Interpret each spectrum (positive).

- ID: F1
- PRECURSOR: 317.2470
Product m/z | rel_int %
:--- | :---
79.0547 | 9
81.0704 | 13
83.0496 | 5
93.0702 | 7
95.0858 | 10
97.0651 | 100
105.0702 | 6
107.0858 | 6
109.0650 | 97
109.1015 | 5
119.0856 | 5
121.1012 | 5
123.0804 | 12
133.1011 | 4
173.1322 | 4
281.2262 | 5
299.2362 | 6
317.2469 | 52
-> [M+H]+ of C21H32O2; best candidate, uncertain: 20-hydroxypregn-4-en-3-one, CC(O)C1CCC2C3CCC4=CC(=O)CCC4(C)C3CCC12C. Class: Steroids and steroid derivatives. CE 27.5.
Annotated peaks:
  79.0547 C6H7+
  81.0704 C6H9+
  83.0496 C5H7O+
  93.0702 C7H9+
  95.0858 C7H11+
  97.0651 C6H9O+
  105.0702 C8H9+
  107.0858 C8H11+
  109.0650 C7H9O+
  109.1015 C8H13+
  119.0856 C9H11+ loss of C12H22O2
  121.1012 C9H13+ loss of C12H20O2
  123.0804 C8H11O+ loss of C13H22O
  133.1011 C10H13+ loss of C11H20O2
  281.2262 C21H29+ loss of 2 H2O
  299.2362 C21H31O+ loss of H2O
  317.2469 precursor
Candidates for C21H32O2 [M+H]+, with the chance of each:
  20-hydroxypregn-4-en-3-one, CC(O)C1CCC2C3CCC4=CC(=O)CCC4(C)C3CCC12C: 56%
  Calusterone, CC1CC2=CC(=O)CCC2(C)C2CCC3(C)C(CCC3(C)O)C12: 7%
  CC1CC2=CC(=O)CCC2(C)C2CCC3(C)C(O)CCC3C12C: 4%
  none of these: 33%

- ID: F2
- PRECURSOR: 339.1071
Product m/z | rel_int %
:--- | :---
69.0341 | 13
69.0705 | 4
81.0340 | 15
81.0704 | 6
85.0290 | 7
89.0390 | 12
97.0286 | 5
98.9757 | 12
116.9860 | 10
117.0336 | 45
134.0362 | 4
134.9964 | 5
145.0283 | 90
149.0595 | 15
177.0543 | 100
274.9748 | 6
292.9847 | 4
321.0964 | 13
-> Tentatively HY-N2723, COc1cc(C=CC(=O)OCC2OC(O)C(O)C(O)C2O)ccc1O or a related isomer (C16H20O9, [M+H-H2O]+). Class: Cinnamic acids and derivatives. CE 27.5.
Annotated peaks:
  69.0341 C4H5O+
  69.0705 C5H9+
  81.0340 C5H5O+
  81.0704 C6H9+
  85.0290 C4H5O2+
  89.0390 C7H5+
  97.0286 C5H5O2+
  117.0336 C8H5O+
  145.0283 C9H5O2+ loss of C7H14O6
  149.0595 C9H9O2+ loss of C7H10O6
  177.0543 C10H9O3+ loss of C6H10O5
  321.0964 C16H17O7+ loss of H2O
Candidates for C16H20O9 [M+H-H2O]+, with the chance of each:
  HY-N2723, COc1cc(C=CC(=O)OCC2OC(O)C(O)C(O)C2O)ccc1O: 19%
  Feruloyl Hexoside, COc1cc(C=CC(=O)OC2OC(CO)C(O)C(O)C2O)ccc1O: 14%
  none of these: 67%

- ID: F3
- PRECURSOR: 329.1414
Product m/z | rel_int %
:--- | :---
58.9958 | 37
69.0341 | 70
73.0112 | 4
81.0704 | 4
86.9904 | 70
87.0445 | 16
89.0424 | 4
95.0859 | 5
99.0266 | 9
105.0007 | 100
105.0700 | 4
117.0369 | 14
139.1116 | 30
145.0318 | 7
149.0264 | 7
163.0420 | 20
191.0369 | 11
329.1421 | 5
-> Tentative composition C16H25O5S+. CE 27.5.
Annotated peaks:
  58.9958 C2H3S+
  69.0341 C4H5O+
  73.0112 C3H5S+
  81.0704 C6H9+
  86.9904 C3H3OS+
  87.0445 C4H7O2+
  95.0859 C7H11+
  99.0266 C5H7S+
  105.0007 C3H5O2S+
  105.0700 C8H9+
  117.0369 C5H9OS+
  139.1116 C9H15O+ loss of C7H10O4S
  145.0318 C6H9O2S+ loss of C10H16O3
  149.0264 C5H9O3S+ loss of C11H16O2
  163.0420 C6H11O3S+ loss of C10H14O2
  191.0369 C7H11O4S+ loss of C9H14O
  329.1421 precursor

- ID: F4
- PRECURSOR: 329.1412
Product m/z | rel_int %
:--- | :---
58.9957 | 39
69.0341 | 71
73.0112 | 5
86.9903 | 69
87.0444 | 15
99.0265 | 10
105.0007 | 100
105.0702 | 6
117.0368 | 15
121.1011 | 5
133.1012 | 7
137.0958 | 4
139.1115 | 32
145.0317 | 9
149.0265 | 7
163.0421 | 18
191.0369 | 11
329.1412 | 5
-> Tentative composition C16H25O5S+. CE 27.5.
Annotated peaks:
  58.9957 C2H3S+
  69.0341 C4H5O+
  73.0112 C3H5S+
  86.9903 C3H3OS+
  87.0444 C4H7O2+
  99.0265 C5H7S+
  105.0007 C3H5O2S+
  105.0702 C8H9+
  117.0368 C5H9OS+
  121.1011 C9H13+
  133.1012 C10H13+ loss of C6H12O5S
  137.0958 C9H13O+ loss of C7H12O4S
  139.1115 C9H15O+ loss of C7H10O4S
  145.0317 C6H9O2S+ loss of C10H16O3
  149.0265 C5H9O3S+ loss of C11H16O2
  163.0421 C6H11O3S+ loss of C10H14O2
  191.0369 C7H11O4S+ loss of C9H14O
  329.1412 precursor

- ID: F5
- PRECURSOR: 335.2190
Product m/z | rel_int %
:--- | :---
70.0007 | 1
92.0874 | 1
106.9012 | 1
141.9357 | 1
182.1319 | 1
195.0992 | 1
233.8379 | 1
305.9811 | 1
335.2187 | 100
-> Ion C18H32NaO4+, likely [M+Na]+ of C18H32O4; structure open. CE 27.5.

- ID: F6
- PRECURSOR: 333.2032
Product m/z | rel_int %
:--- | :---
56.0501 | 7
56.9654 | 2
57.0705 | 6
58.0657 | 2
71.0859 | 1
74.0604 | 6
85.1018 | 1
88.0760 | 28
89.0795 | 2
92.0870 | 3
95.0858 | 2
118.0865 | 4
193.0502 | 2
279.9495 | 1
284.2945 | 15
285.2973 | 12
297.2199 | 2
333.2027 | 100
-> By mass alone: 118.0865 C5H12NO2+, 95.0858 C7H11+, 88.0760 C4H10NO+, 74.0604 C3H8NO+, 71.0859 C5H11+. CE 27.5.

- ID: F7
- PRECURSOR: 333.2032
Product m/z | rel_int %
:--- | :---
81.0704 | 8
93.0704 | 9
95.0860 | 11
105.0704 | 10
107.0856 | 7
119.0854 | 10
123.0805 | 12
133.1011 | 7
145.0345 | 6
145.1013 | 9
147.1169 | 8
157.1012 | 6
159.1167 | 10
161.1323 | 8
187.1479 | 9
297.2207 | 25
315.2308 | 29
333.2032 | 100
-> By mass alone: 161.1323 C12H17+, 147.1169 C11H15+, 133.1011 C10H13+, 123.0805 C8H11O+, 119.0854 C9H11+, 107.0856 C8H11+, 105.0704 C8H9+, 95.0860 C7H11+, 93.0704 C7H9+, 81.0704 C6H9+. CE 27.5.

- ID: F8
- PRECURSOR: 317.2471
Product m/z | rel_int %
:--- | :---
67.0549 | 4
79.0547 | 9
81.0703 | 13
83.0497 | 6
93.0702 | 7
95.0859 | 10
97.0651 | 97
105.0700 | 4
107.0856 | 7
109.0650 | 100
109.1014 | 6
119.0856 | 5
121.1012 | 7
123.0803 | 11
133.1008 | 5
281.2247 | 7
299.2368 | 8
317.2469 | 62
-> [M+H]+ of C21H32O2; best candidate, uncertain: 20-hydroxypregn-4-en-3-one, CC(O)C1CCC2C3CCC4=CC(=O)CCC4(C)C3CCC12C. Class: Steroids and steroid derivatives. CE 27.5.
Annotated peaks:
  67.0549 C5H7+
  79.0547 C6H7+
  81.0703 C6H9+
  83.0497 C5H7O+
  93.0702 C7H9+
  95.0859 C7H11+
  97.0651 C6H9O+
  105.0700 C8H9+
  107.0856 C8H11+
  109.0650 C7H9O+
  109.1014 C8H13+
  119.0856 C9H11+ loss of C12H22O2
  121.1012 C9H13+ loss of C12H20O2
  123.0803 C8H11O+ loss of C13H22O
  133.1008 C10H13+ loss of C11H20O2
  299.2368 C21H31O+ loss of H2O
  317.2469 precursor
Candidates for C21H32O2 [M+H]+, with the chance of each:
  20-hydroxypregn-4-en-3-one, CC(O)C1CCC2C3CCC4=CC(=O)CCC4(C)C3CCC12C: 56%
  Calusterone, CC1CC2=CC(=O)CCC2(C)C2CCC3(C)C(CCC3(C)O)C12: 7%
  CC1CC2=CC(=O)CCC2(C)C2CCC3(C)C(O)CCC3C12C: 4%
  none of these: 33%

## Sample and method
Species named by the depositors: Crataegus pinnatifida
MS platform: Q Exactive
Study: Reference metabolome of Crataegus pinnatifida, several tissues, redundant spectra removed
